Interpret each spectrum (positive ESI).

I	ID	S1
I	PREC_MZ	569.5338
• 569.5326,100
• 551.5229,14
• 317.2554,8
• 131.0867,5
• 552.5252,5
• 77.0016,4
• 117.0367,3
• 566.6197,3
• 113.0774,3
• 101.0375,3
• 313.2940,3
Reads as inorganic or metal-containing ion. This scan alone may not settle the call. (p = 0.78). Retention time: 507 s.

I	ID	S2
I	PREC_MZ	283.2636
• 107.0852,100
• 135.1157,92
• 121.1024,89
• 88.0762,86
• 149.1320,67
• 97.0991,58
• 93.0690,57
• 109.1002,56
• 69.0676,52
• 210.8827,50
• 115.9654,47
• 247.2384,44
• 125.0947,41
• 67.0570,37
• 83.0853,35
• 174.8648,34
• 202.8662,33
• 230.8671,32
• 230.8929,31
Likely formula C18H34O2 ([M+H]+, ion C18H35O2+). Retention time: 515 s.

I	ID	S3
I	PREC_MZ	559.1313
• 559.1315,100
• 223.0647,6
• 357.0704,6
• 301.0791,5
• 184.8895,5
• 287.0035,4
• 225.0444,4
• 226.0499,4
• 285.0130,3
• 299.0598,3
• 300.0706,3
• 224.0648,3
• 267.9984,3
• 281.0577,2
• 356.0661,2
Reads as siloxane background ion. This scan alone may not settle the call. (p = 0.93). Retention time: 510 s.

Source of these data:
Organism or sample type: Acinonyx jubatus
Mass spectrometer: maXis
Run details: health: healthy; material: feces; treatment: Special Beef diet
Title: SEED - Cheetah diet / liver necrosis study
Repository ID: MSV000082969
